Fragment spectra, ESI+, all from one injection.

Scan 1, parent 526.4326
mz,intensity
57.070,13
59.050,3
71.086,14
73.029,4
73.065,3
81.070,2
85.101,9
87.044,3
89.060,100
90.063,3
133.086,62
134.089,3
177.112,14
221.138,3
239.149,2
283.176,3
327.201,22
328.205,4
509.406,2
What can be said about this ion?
[M+NH4]+ of C27H56O8; a weak lead is CCCCCCCCCCCCCOCCOCCOCCOCCOCCOCCOCCO or something close to it. Likely class: Organooxygen compounds. It comes off at 5.6 min.
Ranked candidates for C27H56O8 [M+NH4]+: CCCCCCCCCCCCCOCCOCCOCCOCCOCCOCCOCCO (69%); CC(C)CCCCCCCCCCOCCOCCOCCOCCOCCOCCOCCO (4%); other (27%)

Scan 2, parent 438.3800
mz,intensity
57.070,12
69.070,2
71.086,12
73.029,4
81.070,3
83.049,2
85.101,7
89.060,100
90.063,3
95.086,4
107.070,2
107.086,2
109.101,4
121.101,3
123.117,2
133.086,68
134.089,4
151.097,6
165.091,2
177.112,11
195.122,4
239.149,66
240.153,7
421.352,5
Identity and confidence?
Ion C23H52NO6+, likely [M+NH4]+ of C23H48O6; structure open. Likely class: Organooxygen compounds. It comes off at 5.6 min.
Ranked candidates for C23H48O6 [M+NH4]+: 2-[2-[2-[2-(2-tridecoxyethoxy)ethoxy]ethoxy]ethoxy]ethanol, CCCCCCCCCCCCCOCCOCCOCCOCCOCCO (13%); CCCCCCCCCCCC(C)OCCOCCOCCOCCOCCO (in silico) (8%); CCCCCCCC(CCCCC)OCCOCCOCCOCCOCCO (3%); other (76%)

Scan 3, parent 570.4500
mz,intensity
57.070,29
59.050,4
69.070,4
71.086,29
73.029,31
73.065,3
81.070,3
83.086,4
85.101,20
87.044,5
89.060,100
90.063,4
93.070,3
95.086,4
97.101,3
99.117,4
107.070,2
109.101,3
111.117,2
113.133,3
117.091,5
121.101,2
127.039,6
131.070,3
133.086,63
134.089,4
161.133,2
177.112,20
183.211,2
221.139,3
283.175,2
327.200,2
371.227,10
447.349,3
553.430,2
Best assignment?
Small ions: 89.060 C4H9O2+, 85.101 C6H13+, 73.029 C3H5O2+, 71.086 C5H11+, 57.070 C4H9+. Often a marker: 89.060 (polyethylene glycol unit); isomers are possible. No confident formula. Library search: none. It comes off at 5.5 min.

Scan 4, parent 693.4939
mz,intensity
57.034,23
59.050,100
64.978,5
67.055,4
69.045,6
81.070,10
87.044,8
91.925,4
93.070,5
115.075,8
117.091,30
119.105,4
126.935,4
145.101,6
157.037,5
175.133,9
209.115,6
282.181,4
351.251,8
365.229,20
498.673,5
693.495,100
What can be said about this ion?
Small ions: 145.101 C11H13+, 87.044 C4H7O2+, 81.070 C6H9+, 59.050 C3H7O+, 57.034 C3H5O+. No confident formula. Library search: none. It comes off at 5.5 min.

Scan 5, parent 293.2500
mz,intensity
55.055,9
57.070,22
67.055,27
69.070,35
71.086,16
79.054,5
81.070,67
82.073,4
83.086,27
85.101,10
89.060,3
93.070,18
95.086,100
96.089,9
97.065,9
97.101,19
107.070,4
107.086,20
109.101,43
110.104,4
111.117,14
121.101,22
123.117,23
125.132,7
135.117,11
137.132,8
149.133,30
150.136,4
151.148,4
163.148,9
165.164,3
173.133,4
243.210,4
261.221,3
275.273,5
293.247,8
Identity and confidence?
Small ions: 83.086 C6H11+, 81.070 C6H9+, 69.070 C5H9+, 67.055 C5H7+, 57.070 C4H9+. No confident formula. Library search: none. It comes off at 5.5 min.

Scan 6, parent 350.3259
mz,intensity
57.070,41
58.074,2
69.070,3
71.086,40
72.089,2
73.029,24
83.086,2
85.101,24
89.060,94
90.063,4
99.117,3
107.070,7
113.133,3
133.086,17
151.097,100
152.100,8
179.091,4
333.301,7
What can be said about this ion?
[M+NH4]+ of C19H40O4; a weak lead is 2-[2-(2-tridecoxyethoxy)ethoxy]ethanol, CCCCCCCCCCCCCOCCOCCOCCO or something close to it. Likely class: Organooxygen compounds. It comes off at 5.5 min.
Ranked candidates for C19H40O4 [M+NH4]+: 2-[2-(2-tridecoxyethoxy)ethoxy]ethanol, CCCCCCCCCCCCCOCCOCCOCCO (58%); 2-[2-[2-(11-methyldodecoxy)ethoxy]ethoxy]ethanol, CC(C)CCCCCCCCCCOCCOCCOCCO (7%); other (35%)

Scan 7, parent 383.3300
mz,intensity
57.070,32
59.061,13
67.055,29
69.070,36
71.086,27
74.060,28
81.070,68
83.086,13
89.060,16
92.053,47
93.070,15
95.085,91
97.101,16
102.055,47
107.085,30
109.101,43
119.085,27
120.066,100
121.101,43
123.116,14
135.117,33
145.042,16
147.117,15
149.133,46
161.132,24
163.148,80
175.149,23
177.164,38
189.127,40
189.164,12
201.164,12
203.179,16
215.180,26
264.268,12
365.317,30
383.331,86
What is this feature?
Ion formula C27H43O+; adduct and structure open. It comes off at 5.5 min.

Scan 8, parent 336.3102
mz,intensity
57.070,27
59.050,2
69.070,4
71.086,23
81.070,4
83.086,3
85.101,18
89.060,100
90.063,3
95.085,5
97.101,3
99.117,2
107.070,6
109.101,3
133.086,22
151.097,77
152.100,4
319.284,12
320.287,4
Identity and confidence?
Neutral losses: NH3 to 319.284. Likely Triethylene Glycol Monododecyl Ether, CCCCCCCCCCCCOCCOCCOCCO or a close isomer (C18H38O4, [M+NH4]+). Likely class: Organooxygen compounds. It comes off at 5.5 min.
Ranked candidates for C18H38O4 [M+NH4]+: Triethylene Glycol Monododecyl Ether, CCCCCCCCCCCCOCCOCCOCCO (79%); 2-[2-[2-(10-methylundecoxy)ethoxy]ethoxy]ethanol, CC(C)CCCCCCCCCOCCOCCOCCO (3%); other (18%)

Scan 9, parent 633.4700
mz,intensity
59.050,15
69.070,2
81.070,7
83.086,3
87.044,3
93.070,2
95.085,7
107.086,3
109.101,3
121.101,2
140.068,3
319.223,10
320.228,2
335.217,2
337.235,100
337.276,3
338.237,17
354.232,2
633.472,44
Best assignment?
Tentative composition C36H66NaO7+. It comes off at 5.5 min.
Ranked candidates for C36H66O7 [M+Na]+: CCCCCC=CCC(O)C(O)CCCCCCCC(=O)OC(CCCCCCCC(=O)O)C(O)CC=CCCCCC (in silico) (6%); CCCCCC=CCC(O)C(O)CCCCCCCC(=O)OC(CC=CCCCCC)C(O)CCCCCCCC(=O)O (in silico) (3%); CCCCCCC(O)CC=CCCCCCCC(O)C(=O)OC(CCCCCCC=CCC(O)CCCCCC)C(=O)O (in silico) (3%); other (88%)

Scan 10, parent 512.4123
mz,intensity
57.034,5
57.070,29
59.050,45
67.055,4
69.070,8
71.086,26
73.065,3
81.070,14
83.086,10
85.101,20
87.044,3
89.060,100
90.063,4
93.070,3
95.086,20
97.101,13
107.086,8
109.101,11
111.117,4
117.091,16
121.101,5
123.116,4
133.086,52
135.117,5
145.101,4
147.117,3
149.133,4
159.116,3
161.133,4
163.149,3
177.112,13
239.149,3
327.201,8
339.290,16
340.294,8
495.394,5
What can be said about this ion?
[M+NH4]+ of C26H54O8; a weak lead is Dodecylheptaglycol, CCCCCCCCCCCCOCCOCCOCCOCCOCCOCCOCCO or something close to it. It comes off at 5.5 min.
Ranked candidates for C26H54O8 [M+NH4]+: Dodecylheptaglycol, CCCCCCCCCCCCOCCOCCOCCOCCOCCOCCOCCO (55%); other (45%)

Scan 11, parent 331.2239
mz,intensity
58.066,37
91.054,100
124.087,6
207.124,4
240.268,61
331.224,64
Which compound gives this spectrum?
A weak lead: FA 18:3;O methyl ester, C19H32O3, [M+Na]+. Another ion of the same compound would help confirm this. It comes off at 5.6 min.

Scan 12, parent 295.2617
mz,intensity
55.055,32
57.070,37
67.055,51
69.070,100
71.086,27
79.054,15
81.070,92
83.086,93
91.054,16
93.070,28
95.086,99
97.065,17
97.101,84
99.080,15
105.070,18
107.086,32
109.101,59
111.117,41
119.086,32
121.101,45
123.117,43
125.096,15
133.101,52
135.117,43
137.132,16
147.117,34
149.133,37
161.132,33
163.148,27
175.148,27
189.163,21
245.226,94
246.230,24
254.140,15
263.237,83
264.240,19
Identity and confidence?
Neutral losses: CH4O to 263.237. A weak lead: FA 18:1;O methyl ester, C19H36O3, [M+H-H2O]+. It comes off at 5.6 min.

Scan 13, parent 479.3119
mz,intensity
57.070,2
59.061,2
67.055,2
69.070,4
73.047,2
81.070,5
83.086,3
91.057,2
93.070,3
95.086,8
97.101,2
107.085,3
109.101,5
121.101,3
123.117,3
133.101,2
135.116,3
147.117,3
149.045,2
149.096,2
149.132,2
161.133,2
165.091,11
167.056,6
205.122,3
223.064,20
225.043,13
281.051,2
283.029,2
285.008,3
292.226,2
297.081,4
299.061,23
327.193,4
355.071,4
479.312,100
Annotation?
Small ions: 109.101 C8H13+, 107.085 C8H11+, 95.086 C7H11+, 81.070 C6H9+, 69.070 C5H9+. No confident formula. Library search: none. It comes off at 5.5 min.

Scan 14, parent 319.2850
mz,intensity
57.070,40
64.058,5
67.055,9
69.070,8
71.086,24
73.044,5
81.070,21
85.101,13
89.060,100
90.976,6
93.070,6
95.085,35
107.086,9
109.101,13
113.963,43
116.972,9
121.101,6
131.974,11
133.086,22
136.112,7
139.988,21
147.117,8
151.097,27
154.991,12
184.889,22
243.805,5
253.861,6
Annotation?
[M+H]+ of C18H38O4; a weak lead is Triethylene Glycol Monododecyl Ether, CCCCCCCCCCCCOCCOCCOCCO or something close to it. Likely class: Organooxygen compounds. It comes off at 5.5 min.
Ranked candidates for C18H38O4 [M+H]+: Triethylene Glycol Monododecyl Ether, CCCCCCCCCCCCOCCOCCOCCO (27%); other (73%)

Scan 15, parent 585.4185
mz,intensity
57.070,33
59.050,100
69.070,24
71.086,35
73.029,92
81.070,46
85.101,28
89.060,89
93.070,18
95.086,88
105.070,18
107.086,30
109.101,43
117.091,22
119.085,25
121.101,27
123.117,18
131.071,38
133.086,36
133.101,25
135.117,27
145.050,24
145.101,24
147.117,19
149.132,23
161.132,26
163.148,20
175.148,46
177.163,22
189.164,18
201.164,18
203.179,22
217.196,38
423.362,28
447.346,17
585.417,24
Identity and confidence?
Tentative composition C36H57O6+. Another ion of the same compound would help confirm this. It comes off at 5.6 min.

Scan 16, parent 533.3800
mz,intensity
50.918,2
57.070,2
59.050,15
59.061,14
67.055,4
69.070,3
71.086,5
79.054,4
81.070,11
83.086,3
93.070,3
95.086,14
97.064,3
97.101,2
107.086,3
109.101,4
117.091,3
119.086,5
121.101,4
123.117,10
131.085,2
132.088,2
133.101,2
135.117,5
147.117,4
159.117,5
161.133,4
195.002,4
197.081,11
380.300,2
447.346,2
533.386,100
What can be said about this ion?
Small ions: 123.117 C9H15+, 95.086 C7H11+, 81.070 C6H9+, 59.061 C2H7N2+, 59.050 C3H7O+. Formula candidates: C27H53N2O8+ (96% of fragment height). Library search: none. It comes off at 5.6 min.

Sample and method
Organism: Mus musculus
Acquired on: Q Exactive
Preparation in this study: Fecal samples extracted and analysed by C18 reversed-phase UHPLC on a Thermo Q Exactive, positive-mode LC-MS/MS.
Time: day 2 of sleep disruption
Strain: C57BL/6N
Method: C18 RP UHPLC, Q Exactive, positive mode
Treatment: control (no sleep disruption)
Medium: regular chow diet
Latitude and longitude as deposited: 42.06 N, 87.67 W
Material: feces
Project: ONR MouseStudy
